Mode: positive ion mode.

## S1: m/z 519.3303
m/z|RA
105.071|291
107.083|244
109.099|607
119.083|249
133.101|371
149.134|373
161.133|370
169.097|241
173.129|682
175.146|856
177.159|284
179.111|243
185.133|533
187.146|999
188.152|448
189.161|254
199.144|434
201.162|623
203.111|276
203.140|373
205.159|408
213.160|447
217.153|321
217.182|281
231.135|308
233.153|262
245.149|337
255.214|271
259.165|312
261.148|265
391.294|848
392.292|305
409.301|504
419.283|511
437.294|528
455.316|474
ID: Tentative composition C30H47O7+. Much of the strong signal is not assigned to this ion. It comes off at 4.9 min.

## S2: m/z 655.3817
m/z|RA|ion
123.079|89|
123.116|75|C9H15+
139.110|71|C7H16NaO+
143.086|113|C11H11+
145.097|107|
147.072|83|
163.070|82|
169.069|86|C5H13O6+
179.103|69|C9H16NaO2+
195.079|69|
205.156|71|C12H22NaO+
206.090|74|
217.083|97|C11H14NaO3+
229.148|71|
246.232|74|
247.210|83|
259.095|74|
261.131|75|
292.193|124|
305.160|69|C14H25O7+
305.199|94|
313.023|70|
313.260|77|
318.168|77|
337.221|82|C16H33O7+
341.237|87|
381.210|80|C17H33O9+
393.260|74|
416.035|83|
433.218|69|
454.719|79|
493.330|329|
494.335|74|
552.097|76|
653.344|117|
655.384|999|C36H56NaO9+ precursor
ID: Likely formula C36H56O9 ([M+Na]+, ion C36H56NaO9+). This ion alone may not settle the call. Estimated probability 0.84. It comes off at 5.0 min.

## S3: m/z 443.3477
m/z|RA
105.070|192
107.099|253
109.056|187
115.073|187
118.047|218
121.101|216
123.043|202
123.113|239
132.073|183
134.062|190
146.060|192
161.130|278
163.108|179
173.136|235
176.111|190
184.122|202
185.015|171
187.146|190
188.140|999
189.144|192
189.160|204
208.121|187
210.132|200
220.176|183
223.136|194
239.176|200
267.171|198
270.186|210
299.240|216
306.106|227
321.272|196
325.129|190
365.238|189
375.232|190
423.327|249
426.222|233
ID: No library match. No confident formula. By mass alone: 105.070 C8H9+. It comes off at 5.0 min.

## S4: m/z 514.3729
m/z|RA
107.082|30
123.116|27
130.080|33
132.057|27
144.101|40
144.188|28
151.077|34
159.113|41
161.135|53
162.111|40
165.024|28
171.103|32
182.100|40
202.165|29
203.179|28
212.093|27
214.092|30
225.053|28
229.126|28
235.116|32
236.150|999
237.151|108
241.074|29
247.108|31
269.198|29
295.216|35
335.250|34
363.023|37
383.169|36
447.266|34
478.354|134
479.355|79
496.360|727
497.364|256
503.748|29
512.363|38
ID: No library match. No confident formula. Neutral losses: H2O to 496.360, 2 H2O to 478.354. It comes off at 5.1 min.

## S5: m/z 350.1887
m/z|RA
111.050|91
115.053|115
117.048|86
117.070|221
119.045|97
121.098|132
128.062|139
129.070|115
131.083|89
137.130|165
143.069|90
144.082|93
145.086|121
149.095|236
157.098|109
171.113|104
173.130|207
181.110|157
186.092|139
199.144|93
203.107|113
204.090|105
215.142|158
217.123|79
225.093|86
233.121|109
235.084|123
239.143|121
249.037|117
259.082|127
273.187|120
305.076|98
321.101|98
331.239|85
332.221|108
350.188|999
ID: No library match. No confident formula. By mass alone: 144.082 C10H10N+, 129.070 C10H9+, 117.070 C9H9+. It comes off at 5.1 min.

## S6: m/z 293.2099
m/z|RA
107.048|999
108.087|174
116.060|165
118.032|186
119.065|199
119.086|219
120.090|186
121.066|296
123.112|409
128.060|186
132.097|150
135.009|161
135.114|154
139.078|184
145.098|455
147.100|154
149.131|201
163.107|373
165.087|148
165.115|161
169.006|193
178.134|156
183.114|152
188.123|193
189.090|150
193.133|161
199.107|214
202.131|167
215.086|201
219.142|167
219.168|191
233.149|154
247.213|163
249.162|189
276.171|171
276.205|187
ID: Likely formula C18H28O3 ([M+H]+, ion C18H29O3+). Much of the strong signal is not assigned to this ion. It comes off at 5.1 min.

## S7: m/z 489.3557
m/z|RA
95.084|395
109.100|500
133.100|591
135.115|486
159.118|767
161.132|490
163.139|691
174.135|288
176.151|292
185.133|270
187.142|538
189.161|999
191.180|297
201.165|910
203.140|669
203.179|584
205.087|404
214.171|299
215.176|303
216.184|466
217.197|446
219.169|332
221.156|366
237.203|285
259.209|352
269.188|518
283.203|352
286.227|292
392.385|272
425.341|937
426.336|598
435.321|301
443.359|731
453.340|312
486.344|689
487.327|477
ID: Tentative composition C30H49O5+. Much of the strong signal is not assigned to this ion. It comes off at 5.2 min.

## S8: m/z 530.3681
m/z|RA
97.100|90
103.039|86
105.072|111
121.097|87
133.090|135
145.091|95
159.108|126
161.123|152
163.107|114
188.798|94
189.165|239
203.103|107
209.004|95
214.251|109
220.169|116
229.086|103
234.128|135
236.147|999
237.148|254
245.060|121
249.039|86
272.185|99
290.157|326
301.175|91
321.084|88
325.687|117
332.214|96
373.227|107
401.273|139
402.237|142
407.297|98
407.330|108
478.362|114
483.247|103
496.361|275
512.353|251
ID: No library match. No confident formula. By mass alone: 163.107 C6H15N2O3+, 103.039 C4H7O3+, 97.100 C7H13+. It comes off at 5.2 min.

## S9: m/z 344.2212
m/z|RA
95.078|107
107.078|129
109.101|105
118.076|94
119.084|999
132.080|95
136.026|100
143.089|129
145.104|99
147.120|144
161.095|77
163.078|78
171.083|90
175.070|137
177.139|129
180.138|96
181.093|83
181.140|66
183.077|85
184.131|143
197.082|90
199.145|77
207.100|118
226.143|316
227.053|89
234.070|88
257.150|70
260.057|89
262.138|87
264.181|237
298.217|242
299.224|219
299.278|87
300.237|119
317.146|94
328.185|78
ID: Likely formula C21H29NO3 ([M+H]+, ion C21H30NO3+). Much of the strong signal is not assigned to this ion. It comes off at 5.3 min.

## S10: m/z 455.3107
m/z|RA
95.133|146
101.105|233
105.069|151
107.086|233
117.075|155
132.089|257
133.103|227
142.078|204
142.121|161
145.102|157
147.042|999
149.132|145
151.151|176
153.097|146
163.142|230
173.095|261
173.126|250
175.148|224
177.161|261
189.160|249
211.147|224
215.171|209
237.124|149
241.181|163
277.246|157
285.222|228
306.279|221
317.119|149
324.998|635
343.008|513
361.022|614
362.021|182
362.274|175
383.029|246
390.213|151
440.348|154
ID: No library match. No confident formula. By mass alone: 149.132 C11H17+, 145.102 C11H13+, 107.086 C8H11+. It comes off at 5.3 min.

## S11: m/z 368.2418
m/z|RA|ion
106.029|48|C6H4NO+
124.037|224|
130.067|84|
132.079|86|C9H10N+
134.022|508|
138.052|121|
146.061|45|
146.093|61|
158.094|72|
162.130|166|
174.089|276|
175.091|85|
176.108|224|C11H14NO+
184.075|160|C12H10NO+
190.083|56|
190.124|126|C12H16NO+
194.116|134|C11H16NO2+
202.083|339|
203.094|104|
204.102|56|
206.116|227|C12H16NO2+
217.145|45|C11H21O4+
218.115|111|
219.122|111|C10H19O5+
220.096|999|
221.099|181|
234.112|63|
248.157|47|
267.172|67|C19H23O+
276.159|67|
276.193|598|
277.200|131|C14H29O5+ (loss of C6H5N)
304.189|200|C18H26NO3+ (loss of C2H8O2)
308.217|50|
336.214|123|C19H30NO4+ (loss of CH4O)
337.230|56|
ID: Tentative composition C20H34NO5+. Estimated probability 0.54. It comes off at 5.5 min.
Possible structures for C20H33NO5 [M+H]+ (probability): COC(CN(C)CC1C(=O)OC2CC3(C)CCCC(C)C34OC4C21)OC (0.29) | COC(CN(C)CC1C(=O)OC2CC3(C)CCCC4(CO4)C3CC21)OC (0.08) | not listed (0.63)

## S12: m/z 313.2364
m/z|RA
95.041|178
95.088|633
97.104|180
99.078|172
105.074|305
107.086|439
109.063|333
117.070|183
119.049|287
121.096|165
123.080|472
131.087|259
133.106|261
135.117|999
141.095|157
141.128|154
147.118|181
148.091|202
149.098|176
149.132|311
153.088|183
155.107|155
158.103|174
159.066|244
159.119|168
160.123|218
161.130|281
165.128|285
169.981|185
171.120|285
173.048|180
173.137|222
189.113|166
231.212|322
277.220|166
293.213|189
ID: Tentative composition C18H33O4+. Much of the strong signal is not assigned to this ion. It comes off at 5.5 min.

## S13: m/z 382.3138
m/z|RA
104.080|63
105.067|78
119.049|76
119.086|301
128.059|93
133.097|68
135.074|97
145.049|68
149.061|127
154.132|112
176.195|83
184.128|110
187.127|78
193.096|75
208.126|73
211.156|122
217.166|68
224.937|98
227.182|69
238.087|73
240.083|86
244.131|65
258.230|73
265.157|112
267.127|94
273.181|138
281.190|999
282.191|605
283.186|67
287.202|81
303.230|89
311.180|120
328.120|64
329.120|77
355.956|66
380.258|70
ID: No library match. No confident formula. By mass alone: 119.086 C9H11+. It comes off at 5.6 min.

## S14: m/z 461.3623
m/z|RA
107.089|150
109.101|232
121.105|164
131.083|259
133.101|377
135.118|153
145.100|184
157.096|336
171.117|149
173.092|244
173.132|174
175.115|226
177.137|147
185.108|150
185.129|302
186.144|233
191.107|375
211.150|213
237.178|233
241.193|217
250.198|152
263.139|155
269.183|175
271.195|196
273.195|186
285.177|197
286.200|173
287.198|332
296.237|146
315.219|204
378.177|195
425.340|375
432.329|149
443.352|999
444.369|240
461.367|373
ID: Composition C29H49O4+; not identified further. Much of the strong signal is not assigned to this ion. It comes off at 5.7 min.

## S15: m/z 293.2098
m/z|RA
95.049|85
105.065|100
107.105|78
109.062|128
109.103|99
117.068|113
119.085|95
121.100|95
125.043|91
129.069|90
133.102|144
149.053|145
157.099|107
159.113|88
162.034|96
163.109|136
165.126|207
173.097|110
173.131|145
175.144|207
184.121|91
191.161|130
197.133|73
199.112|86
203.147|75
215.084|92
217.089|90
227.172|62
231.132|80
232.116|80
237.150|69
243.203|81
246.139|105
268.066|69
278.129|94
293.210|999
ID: Tentative composition C18H29O3+. This spectrum alone may not be enough to confirm it. It comes off at 5.8 min.

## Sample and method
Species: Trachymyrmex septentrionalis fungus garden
Instrument: maXis
Study design: Fungus garden extracts from Trachymyrmex septentrionalis ant colonies were profiled by LC-MS/MS to test an ion identity networking workflow. The design is observational across colonies, with methanol blanks and a standard mix.
Material: fungus garden
Method: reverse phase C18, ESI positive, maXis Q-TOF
Latitude and longitude as deposited: 32.55 N, 82.12 W
Extract: dichloromethane-methanol 2:1
Study: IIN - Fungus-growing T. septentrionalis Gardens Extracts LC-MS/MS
